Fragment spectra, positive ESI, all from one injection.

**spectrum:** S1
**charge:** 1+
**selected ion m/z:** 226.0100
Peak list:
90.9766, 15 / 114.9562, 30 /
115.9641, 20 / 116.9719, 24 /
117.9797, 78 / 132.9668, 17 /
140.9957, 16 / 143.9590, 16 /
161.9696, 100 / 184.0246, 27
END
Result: Reads as inorganic or metal-containing ion. RT 405 s.

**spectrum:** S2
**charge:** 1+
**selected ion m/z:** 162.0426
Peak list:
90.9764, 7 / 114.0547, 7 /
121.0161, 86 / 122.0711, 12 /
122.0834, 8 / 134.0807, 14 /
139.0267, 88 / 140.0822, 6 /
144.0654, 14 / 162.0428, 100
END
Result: Reads as calcium adduct ion (CaC2H10N4O2+). RT 406 s.

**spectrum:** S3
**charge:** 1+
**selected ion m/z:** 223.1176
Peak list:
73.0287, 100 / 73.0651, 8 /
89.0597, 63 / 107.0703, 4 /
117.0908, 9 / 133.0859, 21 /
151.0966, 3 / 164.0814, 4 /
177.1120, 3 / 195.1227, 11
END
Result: [M+H]+ of C9H18O6; best candidate, uncertain: 2-[2-[2-(2-hydroxyethoxy)ethoxy]ethoxy]ethyl formate, O=COCCOCCOCCOCCO. Class: Carboxylic acids and derivatives. RT 407 s.
Candidates for C9H18O6 [M+H]+, with the chance of each: 54% 2-[2-[2-(2-hydroxyethoxy)ethoxy]ethoxy]ethyl formate, O=COCCOCCOCCOCCO; 46% something else
Peak assignments: 195.1227 C8H19O5+ (CO lost); 117.0908 C6H13O2+; 89.0597 C4H9O2+; 73.0651 C4H9O+; 73.0287 C3H5O2+

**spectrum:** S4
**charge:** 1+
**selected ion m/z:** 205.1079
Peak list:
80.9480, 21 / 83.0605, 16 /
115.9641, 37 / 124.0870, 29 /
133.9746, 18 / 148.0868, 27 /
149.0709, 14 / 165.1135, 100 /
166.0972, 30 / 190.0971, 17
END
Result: Ion formula probably C10H13N4O+. RT 407 s.
Peak assignments: 166.0972 C8H12N3O+ (C2HN lost); 149.0709 C8H9N2O+ (C2H4N2 lost); 148.0868 C8H10N3+ (C2H3NO lost); 124.0870 C6H10N3+ (C4H3NO lost); 83.0605 C4H7N2+

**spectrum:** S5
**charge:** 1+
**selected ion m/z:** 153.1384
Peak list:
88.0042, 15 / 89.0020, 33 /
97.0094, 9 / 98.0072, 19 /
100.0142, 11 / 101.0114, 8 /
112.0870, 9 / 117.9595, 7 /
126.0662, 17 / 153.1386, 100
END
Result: Ion formula probably C9H17N2+. A better scan would help confirm this. RT 407 s.

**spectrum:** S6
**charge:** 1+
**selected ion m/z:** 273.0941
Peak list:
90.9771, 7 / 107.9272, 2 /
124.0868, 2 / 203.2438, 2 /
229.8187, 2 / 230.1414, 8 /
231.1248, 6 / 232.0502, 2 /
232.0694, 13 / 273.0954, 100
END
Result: Ion formula probably C10H18NaO7+. This ion alone may not settle the call. RT 408 s.

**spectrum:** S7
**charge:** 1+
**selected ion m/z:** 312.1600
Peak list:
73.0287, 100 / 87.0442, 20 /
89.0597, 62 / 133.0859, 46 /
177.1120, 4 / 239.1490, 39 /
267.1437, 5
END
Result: Small ions: 89.0597 C4H9O2+, 87.0442 C4H7O2+, 73.0287 C3H5O2+. Commonly read as 89.0597 (polyethylene glycol unit), though other structures fit. Formula: undetermined. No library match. RT 409 s.

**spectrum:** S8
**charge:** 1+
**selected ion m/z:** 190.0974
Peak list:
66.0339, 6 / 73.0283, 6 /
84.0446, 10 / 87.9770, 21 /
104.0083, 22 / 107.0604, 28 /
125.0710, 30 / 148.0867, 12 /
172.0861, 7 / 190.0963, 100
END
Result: Ion formula probably C10H12N3O+. RT 411 s.
Candidates for C10H11N3O [M+H]+, with the chance of each: 11% Cc1cc(C)n2c(=O)cc(C)nc2n1 (in silico); 89% something else
Peak assignments: 190.0963 C10H12N3O+ (precursor); 172.0861 C10H10N3+ (H2O lost); 148.0867 C8H10N3+ (C2H2O lost); 125.0710 C6H9N2O+ (C4H3N lost); 107.0604 C6H7N2+ (C4H5NO lost); 84.0446 C4H6NO+; 66.0339 C4H4N+

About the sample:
Source given for the study: environmental samples
Acquired on: Q Exactive
Preparation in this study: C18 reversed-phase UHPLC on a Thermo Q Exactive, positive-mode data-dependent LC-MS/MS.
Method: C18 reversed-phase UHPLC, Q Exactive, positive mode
Title: EMP 500 Metabolomics
Tags: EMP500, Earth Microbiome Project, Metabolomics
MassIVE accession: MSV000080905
